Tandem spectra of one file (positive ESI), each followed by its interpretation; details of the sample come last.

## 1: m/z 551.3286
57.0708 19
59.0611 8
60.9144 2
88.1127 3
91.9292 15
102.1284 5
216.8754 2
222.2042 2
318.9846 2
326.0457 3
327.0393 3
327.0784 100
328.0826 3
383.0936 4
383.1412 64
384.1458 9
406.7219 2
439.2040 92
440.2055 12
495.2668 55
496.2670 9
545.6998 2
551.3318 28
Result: [M+H]+ of C34H47O4P; best candidate, uncertain: bis(2,4-ditert-butylphenyl) phenyl phosphate, CC(C)(C)c1ccc(OP(=O)(Oc2ccccc2)Oc2ccc(C(C)(C)C)cc2C(C)(C)C)c(C(C)(C)C)c1. Retention time: 9.2 min.
Candidates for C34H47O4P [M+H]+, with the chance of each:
- bis(2,4-ditert-butylphenyl) phenyl phosphate, CC(C)(C)c1ccc(OP(=O)(Oc2ccccc2)Oc2ccc(C(C)(C)C)cc2C(C)(C)C)c(C(C)(C)C)c1 (68%)
- not listed (32%)
Assigned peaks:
- 551.3318 = precursor
- 495.2668 = C30H40O4P+ (C4H8 lost)
- 439.2040 = C26H32O4P+
- 383.1412 = C22H24O4P+
- 327.0784 = C18H16O4P+
- 57.0708 = C4H9+

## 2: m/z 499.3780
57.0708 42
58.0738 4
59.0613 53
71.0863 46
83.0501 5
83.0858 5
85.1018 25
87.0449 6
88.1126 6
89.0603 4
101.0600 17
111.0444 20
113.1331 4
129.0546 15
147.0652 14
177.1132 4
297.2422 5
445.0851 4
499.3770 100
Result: Small ions: 113.1331 C8H17+, 89.0603 C4H9O2+, 88.1126 C5H14N+, 87.0449 C4H7O2+, 85.1018 C6H13+, 83.0858 C6H11+, 71.0863 C5H11+, 59.0613 C2H7N2+, 57.0708 C4H9+. Retention time: 8.9 min.

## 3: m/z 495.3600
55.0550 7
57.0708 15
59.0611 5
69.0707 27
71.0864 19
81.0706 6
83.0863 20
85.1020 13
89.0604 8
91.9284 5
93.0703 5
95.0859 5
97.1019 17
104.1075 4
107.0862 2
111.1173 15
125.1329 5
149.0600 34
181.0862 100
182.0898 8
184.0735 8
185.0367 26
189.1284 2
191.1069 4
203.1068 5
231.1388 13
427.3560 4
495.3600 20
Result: Tentative composition C30H52ClO3+. Retention time: 9.3 min.
Assigned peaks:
- 495.3600 = precursor
- 427.3560 = C29H47O2+ (CH5ClO lost)
- 231.1388 = C15H19O2+
- 203.1068 = C13H15O2+
- 191.1069 = C12H15O2+
- 185.0367 = C9H10ClO2+
- 181.0862 = C10H13O3+
- 149.0600 = C9H9O2+
- 125.1329 = C9H17+
- 111.1173 = C8H15+
- 97.1019 = C7H13+
- 95.0859 = C7H11+
- 93.0703 = C7H9+
- 85.1020 = C6H13+
- 83.0863 = C6H11+
- 81.0706 = C6H9+
- 71.0864 = C5H11+
- 69.0707 = C5H9+
- 57.0708 = C4H9+
- 55.0550 = C4H7+

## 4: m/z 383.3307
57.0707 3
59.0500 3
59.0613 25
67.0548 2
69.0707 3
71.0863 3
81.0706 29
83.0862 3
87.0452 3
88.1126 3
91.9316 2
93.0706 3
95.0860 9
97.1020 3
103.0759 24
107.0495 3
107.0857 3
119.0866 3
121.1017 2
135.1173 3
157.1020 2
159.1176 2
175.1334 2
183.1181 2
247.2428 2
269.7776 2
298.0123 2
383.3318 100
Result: [M+H]+ of C27H42O; a weak lead is 3,5-cholestadien-7-one, CC(C)CCCC(C)C1CCC2C3C(=O)C=C4C=CCCC4(C)C3CCC12C or something close to it. Class: Steroids and steroid derivatives. A better scan would help confirm this. Retention time: 9.1 min.
Candidates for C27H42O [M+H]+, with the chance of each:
- 3,5-cholestadien-7-one, CC(C)CCCC(C)C1CCC2C3C(=O)C=C4C=CCCC4(C)C3CCC12C (37%)
- CC(C)CCCC(C)C1CCC2C3=CC=C4CC(=O)CCC4(C)C3CCC21C (18%)
- CC(C)CCCC(C)C1CCC2C3=CC(=O)C4CC=CCC4(C)C3CCC21C (6%)
- not listed (39%)
Assigned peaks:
- 383.3318 = precursor
- 247.2428 = C18H31+
- 183.1181 = C14H15+
- 159.1176 = C12H15+
- 157.1020 = C12H13+
- 135.1173 = C10H15+
- 121.1017 = C9H13+
- 119.0866 = C9H11+
- 107.0857 = C8H11+
- 107.0495 = C7H7O+
- 97.1020 = C7H13+
- 95.0860 = C7H11+
- 93.0706 = C7H9+
- 83.0862 = C6H11+
- 81.0706 = C6H9+
- 71.0863 = C5H11+
- 69.0707 = C5H9+
- 67.0548 = C5H7+
- 59.0500 = C3H7O+
- 57.0707 = C4H9+

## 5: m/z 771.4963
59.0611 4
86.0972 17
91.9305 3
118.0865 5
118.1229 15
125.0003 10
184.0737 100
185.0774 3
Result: Small ions: 118.1229 C6H16NO+, 86.0972 C5H12N+. Retention time: 9.1 min.

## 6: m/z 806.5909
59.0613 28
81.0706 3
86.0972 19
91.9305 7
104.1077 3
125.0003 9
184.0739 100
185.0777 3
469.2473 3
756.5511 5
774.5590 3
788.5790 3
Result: Tentatively the lipid PC 35:1;O2 (C43H84NO10P, [M+H]+). Retention time: 9.4 min.
Assigned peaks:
- 125.0003 = C2H6O4P+
- 86.0972 = C5H12N+

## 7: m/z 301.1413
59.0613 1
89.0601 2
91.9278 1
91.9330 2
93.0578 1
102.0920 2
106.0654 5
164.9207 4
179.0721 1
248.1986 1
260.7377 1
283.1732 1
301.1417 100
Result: Small ions: 106.0654 C7H8N+, 89.0601 C4H9O2+, 59.0613 C2H7N2+. Possible markers: 89.0601 (polyethylene glycol unit). Retention time: 9.0 min.

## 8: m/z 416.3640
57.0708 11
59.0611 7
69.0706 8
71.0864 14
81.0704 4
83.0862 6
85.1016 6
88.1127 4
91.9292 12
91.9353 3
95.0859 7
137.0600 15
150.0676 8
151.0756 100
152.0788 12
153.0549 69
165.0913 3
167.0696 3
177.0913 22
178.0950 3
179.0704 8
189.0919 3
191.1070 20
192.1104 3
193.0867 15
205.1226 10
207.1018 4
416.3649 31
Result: Small ions: 95.0859 C7H11+, 85.1016 C6H13+, 83.0862 C6H11+, 71.0864 C5H11+, 69.0706 C5H9+, 59.0611 C2H7N2+, 57.0708 C4H9+. Retention time: 9.0 min.

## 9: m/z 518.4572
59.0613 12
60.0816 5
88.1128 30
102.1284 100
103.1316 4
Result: Small ions: 102.1284 C6H16N+, 88.1128 C5H14N+, 59.0613 C2H7N2+. Retention time: 9.0 min.

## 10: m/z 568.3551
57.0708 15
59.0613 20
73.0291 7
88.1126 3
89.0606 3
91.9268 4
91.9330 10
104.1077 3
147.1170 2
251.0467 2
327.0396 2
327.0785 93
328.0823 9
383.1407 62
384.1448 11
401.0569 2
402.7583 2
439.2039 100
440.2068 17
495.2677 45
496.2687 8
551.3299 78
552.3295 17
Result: Ion C34H51NO4P+, likely [M+NH4]+ of C34H47O4P; structure open. Class: Organic phosphoric acids and derivatives. Retention time: 9.3 min.
Candidates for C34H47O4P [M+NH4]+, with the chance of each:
- bis(2,4-ditert-butylphenyl) phenyl phosphate, CC(C)(C)c1ccc(OP(=O)(Oc2ccccc2)Oc2ccc(C(C)(C)C)cc2C(C)(C)C)c(C(C)(C)C)c1 (44%)
- CC(C)(C)c1ccc(OP(=O)(Oc2ccc(C(C)(C)C)cc2)Oc2ccc(C(C)(C)C)cc2C(C)(C)C)cc1 (in silico) (4%)
- not listed (52%)
Assigned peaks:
- 552.3295 = C33H47NO4P+ (CH4 lost)
- 551.3299 = C34H48O4P+ (NH3 lost)
- 495.2677 = C30H40O4P+ (C4H11N lost)
- 439.2039 = C26H32O4P+
- 383.1407 = C22H24O4P+
- 327.0785 = C18H16O4P+
- 57.0708 = C4H9+

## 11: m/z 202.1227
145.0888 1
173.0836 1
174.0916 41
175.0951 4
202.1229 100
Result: [M+H]+ of C13H15NO; best candidate, uncertain: 6-ethoxy-2,4-dimethylquinoline, CCOc1ccc2nc(C)cc(C)c2c1. Class: Quinolines and derivatives. Retention time: 9.2 min.
Candidates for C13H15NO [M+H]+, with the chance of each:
- 6-ethoxy-2,4-dimethylquinoline, CCOc1ccc2nc(C)cc(C)c2c1 (67%)
- not listed (33%)
Assigned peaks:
- 202.1229 = precursor
- 174.0916 = C11H12NO+ (C2H4 lost)

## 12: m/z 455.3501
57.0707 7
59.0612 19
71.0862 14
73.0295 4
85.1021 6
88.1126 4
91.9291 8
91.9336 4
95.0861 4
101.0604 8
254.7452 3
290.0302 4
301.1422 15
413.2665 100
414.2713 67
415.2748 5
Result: Small ions: 85.1021 C6H13+, 71.0862 C5H11+, 59.0612 C2H7N2+, 57.0707 C4H9+. Retention time: 8.9 min.

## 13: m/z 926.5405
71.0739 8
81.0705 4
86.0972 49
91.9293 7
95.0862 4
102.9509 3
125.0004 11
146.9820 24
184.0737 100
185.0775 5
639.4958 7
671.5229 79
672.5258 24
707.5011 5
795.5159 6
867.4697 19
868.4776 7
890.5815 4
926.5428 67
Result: Precursor loses C3H9N to 867.4697. Small ions: 86.0972 C5H12N+. Retention time: 9.3 min.

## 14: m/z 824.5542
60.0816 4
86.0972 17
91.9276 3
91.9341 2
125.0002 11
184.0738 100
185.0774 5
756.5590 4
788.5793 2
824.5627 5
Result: Tentatively the lipid PC 36:2 (C44H84NO8P, [M+K]+). Another ion of the same compound would help confirm this. Retention time: 9.3 min.
Assigned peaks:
- 824.5627 = precursor
- 86.0972 = C5H12N+

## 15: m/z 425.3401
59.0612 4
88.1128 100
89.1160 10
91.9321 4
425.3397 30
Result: Candidate ion formulas, none certain: C24H45N2O4+ (67% of fragment height). Small ions: 88.1128 C5H14N+. Retention time: 8.8 min.

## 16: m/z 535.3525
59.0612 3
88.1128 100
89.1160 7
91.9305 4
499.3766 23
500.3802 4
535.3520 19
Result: Precursor loses HCl to 499.3766. Small ions: 88.1128 C5H14N+. Retention time: 9.3 min.

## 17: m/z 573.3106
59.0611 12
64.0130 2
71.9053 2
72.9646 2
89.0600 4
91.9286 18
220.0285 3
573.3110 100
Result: Tentative composition C34H47NaO4P+. Another ion of the same compound would help confirm this. Retention time: 9.2 min.

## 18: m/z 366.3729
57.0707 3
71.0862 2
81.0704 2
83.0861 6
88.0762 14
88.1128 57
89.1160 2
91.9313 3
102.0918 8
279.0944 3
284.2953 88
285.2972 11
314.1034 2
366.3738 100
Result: Ion C24H48NO+, likely [M+H]+ of C24H47NO; structure open. Retention time: 9.1 min.
Candidates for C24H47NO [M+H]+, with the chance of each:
- N-cyclohexyloctadecanamide, CCCCCCCCCCCCCCCCCC(=O)NC1CCCCC1 (30%)
- amylamine-C19:1, CCCCCCCCC=CCCCCCCCCC(=O)NCCCCC (4%)
- not listed (66%)
Assigned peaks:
- 366.3738 = precursor
- 284.2953 = C18H38NO+ (C6H10 lost)
- 102.0918 = C5H12NO+
- 88.1128 = C5H14N+
- 88.0762 = C4H10NO+
- 83.0861 = C6H11+

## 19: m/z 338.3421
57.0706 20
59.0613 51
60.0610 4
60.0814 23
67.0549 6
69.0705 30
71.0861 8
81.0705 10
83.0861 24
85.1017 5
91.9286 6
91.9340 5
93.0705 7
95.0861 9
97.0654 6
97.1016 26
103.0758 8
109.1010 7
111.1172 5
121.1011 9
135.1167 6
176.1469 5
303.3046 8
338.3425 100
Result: Ion C22H44NO+, likely [M+H]+ of C22H43NO; structure open. Retention time: 8.9 min.
Assigned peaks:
- 338.3425 = precursor
- 303.3046 = C22H39+ (H2O + NH3 lost)
- 135.1167 = C10H15+
- 121.1011 = C9H13+
- 111.1172 = C8H15+
- 109.1010 = C8H13+
- 97.1016 = C7H13+
- 97.0654 = C6H9O+
- 95.0861 = C7H11+
- 93.0705 = C7H9+
- 85.1017 = C6H13+
- 83.0861 = C6H11+
- 81.0705 = C6H9+
- 71.0861 = C5H11+
- 69.0705 = C5H9+
- 67.0549 = C5H7+
- 60.0814 = C3H10N+
- 57.0706 = C4H9+

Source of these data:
Organism or sample type: Homo sapiens
Acquired on: Q-Exactive
Preparation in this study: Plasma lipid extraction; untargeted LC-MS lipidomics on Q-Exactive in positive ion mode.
Material: plasma
Method: positive mode LC-MS, Q-Exactive
Clinical group: early-stage lung cancer
Study: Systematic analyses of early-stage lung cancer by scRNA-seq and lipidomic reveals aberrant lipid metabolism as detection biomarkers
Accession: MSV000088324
